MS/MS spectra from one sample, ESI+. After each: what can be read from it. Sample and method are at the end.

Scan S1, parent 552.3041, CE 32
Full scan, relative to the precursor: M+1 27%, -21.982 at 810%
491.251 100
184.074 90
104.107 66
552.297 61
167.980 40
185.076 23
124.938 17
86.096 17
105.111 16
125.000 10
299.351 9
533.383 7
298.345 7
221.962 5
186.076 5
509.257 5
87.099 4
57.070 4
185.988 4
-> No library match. Tentative formulas, best first: C29H43N3NaO6+ 0.10. By mass alone: 104.107 C5H14NO+, 86.096 C5H12N+. RT 984 s.

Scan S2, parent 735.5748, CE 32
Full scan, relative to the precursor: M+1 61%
379.282 100 C21H40NaO4+
184.076 13
257.104 10
-> A weak lead: MG 18:1, C21H40O4, [2M+Na]+. Another ion of the same compound would help confirm this. RT 984 s.

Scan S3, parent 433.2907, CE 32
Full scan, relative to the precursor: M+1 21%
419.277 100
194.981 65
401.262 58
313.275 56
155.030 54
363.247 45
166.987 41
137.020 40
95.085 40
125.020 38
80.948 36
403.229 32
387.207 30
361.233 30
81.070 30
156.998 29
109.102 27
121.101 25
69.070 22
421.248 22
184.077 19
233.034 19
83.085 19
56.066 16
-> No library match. No confident formula. By mass alone: 121.101 C9H13+, 109.102 C8H13+, 95.085 C7H11+, 83.085 C6H11+, 81.070 C6H9+, 69.070 C5H9+. RT 984 s.

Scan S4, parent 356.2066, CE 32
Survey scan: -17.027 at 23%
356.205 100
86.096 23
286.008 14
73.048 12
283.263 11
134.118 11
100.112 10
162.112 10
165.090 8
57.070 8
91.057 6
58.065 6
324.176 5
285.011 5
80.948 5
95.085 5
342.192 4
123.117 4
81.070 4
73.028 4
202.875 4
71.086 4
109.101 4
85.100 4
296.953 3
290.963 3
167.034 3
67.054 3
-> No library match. No confident formula. By mass alone: 134.118 C6H16NO2+, 123.117 C9H15+, 109.101 C8H13+, 100.112 C6H14N+, 95.085 C7H11+, 86.096 C5H12N+, 81.070 C6H9+, 73.028 C3H5O2+, 71.086 C5H11+, 67.054 C5H7+, 58.065 C3H8N+, 57.070 C4H9+. RT 986 s.

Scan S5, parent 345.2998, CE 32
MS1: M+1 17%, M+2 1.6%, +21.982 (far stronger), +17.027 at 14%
327.289 100 C20H39O3+ (loss of H2O)
57.070 68 C4H9+
71.086 62 C5H11+
95.086 56 C7H11+
85.101 48 C6H13+
109.101 33 C8H13+
253.253 33 C17H33O+ (loss of C3H8O3)
81.070 31 C6H9+
83.086 25 C6H11+
97.101 25 C7H13+
123.117 19 C9H15+
296.954 16
67.054 14 C5H7+
278.944 13
271.262 13 C17H35O2+ (loss of C3H6O2)
69.070 11 C5H9+
111.116 10 C8H15+
137.132 10 C10H17+
202.875 9
260.933 7
57.034 6 C3H5O+
55.055 6 C4H7+
314.964 5
235.243 5 C17H31+
151.147 5 C11H19+
218.868 4
-> Likely the lipid MG 17:0 (C20H40O4, [M+H]+). RT 987 s.

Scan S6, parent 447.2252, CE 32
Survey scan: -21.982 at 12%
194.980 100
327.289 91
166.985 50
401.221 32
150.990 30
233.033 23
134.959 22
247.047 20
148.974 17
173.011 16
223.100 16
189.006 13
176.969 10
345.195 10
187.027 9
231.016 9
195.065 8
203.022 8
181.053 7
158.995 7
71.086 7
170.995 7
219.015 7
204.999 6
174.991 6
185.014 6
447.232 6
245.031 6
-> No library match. No confident formula. Losses from the precursor: CH2O2 to 401.221. By mass alone: 71.086 C5H11+. RT 987 s.

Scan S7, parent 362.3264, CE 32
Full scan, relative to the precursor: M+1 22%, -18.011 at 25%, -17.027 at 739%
327.289 100 C20H39O3+ (loss of H2O + NH3)
253.253 49 C17H33O+
57.070 25 C4H9+
71.086 25 C5H11+
95.086 23 C7H11+
97.101 16 C7H13+
109.101 14 C8H13+
81.070 13 C6H9+
85.101 13 C6H13+
271.264 11 C17H35O2+ (loss of C3H9NO2)
83.085 10 C6H11+
123.117 8 C9H15+
80.948 8
216.874 6
218.872 6
57.034 6 C3H5O+
281.325 5
67.054 5 C5H7+
-> Likely the lipid MG 17:0 (C20H40O4, [M+NH4]+). RT 987 s.

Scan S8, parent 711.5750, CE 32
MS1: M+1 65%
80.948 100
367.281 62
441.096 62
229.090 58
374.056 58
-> Composition C40H80NaO8+; not identified further. Another ion of the same compound would help confirm this. RT 988 s.

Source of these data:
Organism: Homo sapiens
Instrument: Thermo Q Exactive HF-X Orbitrap
Sample: birth outcome: Not-live birth; material: seminal plasma; clinical group: low semen quality; seminal quality: LSQ; chromatography: Reversed phase; Acquity UPLC HSS T3 C18 (100 x 2.1mm, 1.8um)
Study: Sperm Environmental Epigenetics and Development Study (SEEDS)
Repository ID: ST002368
